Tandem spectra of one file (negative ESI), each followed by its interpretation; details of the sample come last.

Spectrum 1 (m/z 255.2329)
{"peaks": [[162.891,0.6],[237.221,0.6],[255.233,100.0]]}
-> The ion is C16H31O2-. A better scan would help confirm this. Retention 541 s.

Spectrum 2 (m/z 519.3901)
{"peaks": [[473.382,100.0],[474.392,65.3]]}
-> The ion is C28H55O8-. A better scan would help confirm this. Retention 543 s.

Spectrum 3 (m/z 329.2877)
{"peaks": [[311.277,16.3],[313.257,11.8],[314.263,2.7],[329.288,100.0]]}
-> Tentative composition C20H41OS-. A better scan would help confirm this. Retention 544 s.

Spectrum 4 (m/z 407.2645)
{"peaks": [[389.255,100.0,"C20H37O7- (H2O lost)"],[390.257,27.2],[407.264,38.7,"precursor"]]}
-> The ion is C20H39O8-. A better scan would help confirm this. Estimated probability 0.91. Retention 545 s.

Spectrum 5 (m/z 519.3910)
{"peaks": [[473.383,100.0,"C27H53O6- (CH2O2 lost)"],[474.387,48.0]]}
-> Tentative composition C28H55O8-. Estimated probability 0.72. Retention 546 s.

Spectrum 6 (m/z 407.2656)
{"peaks": [[112.038,12.0],[126.906,11.7],[389.253,100.0,"C20H37O7- (H2O lost)"],[390.256,27.1],[391.265,12.3],[407.264,63.9,"precursor"]]}
-> The ion is C20H39O8-. A better scan would help confirm this. Estimated probability 0.91. Retention 548 s.

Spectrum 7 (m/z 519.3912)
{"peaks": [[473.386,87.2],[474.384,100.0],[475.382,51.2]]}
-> The ion is C28H55O8-. A better scan would help confirm this. Some main peaks are unassigned, so the spectrum may be mixed. Retention 548 s.

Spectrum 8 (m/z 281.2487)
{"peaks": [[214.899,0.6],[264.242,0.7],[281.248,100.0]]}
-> The ion is C18H33O2-. A better scan would help confirm this. Retention 549 s.

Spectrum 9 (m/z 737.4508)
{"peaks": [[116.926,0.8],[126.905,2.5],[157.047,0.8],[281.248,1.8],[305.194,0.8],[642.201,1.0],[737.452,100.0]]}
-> Tentative composition C37H69O12S-. A better scan would help confirm this. Retention 553 s.

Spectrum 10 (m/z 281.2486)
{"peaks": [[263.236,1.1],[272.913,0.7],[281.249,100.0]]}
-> The ion is C18H33O2-. A better scan would help confirm this. Retention 553 s.

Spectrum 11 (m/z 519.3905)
{"peaks": [[281.247,30.1],[473.386,100.0,"C27H53O6- (CH2O2 lost)"],[474.388,63.4]]}
-> The ion is C28H55O8-. A better scan would help confirm this. Estimated probability 0.90. Retention 553 s.

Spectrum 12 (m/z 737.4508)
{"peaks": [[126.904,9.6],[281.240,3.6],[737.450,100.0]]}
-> The ion is C37H69O12S-. A better scan would help confirm this. Retention 556 s.

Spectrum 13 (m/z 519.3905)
{"peaks": [[473.383,100.0,"C27H53O6- (CH2O2 lost)"],[474.379,17.5]]}
-> The ion is C28H55O8-. A better scan would help confirm this. Estimated probability 0.92. Retention 558 s.

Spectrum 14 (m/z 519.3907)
{"peaks": [[112.984,10.8],[473.384,100.0,"C27H53O6- (CH2O2 lost)"],[474.388,38.4]]}
-> Tentative composition C28H55O8-. Estimated probability 0.81. Retention 560 s.

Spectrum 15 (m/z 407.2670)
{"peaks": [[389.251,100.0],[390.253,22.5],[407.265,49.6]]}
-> Tentative composition C20H39O8-. A better scan would help confirm this. Retention 562 s.

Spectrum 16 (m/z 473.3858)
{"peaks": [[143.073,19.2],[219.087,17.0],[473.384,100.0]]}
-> Tentative composition C27H53O6-. Another ion of the same compound would help confirm this. Retention 562 s.

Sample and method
Source: Asparagopsis taxiformis
Instrument: Bruker timsTOF
Extract: crude extract
Material: gametophyte thalli
Sampling year: 2021
Time: Fall
This injection: month: 10; site: Bat galim
Study: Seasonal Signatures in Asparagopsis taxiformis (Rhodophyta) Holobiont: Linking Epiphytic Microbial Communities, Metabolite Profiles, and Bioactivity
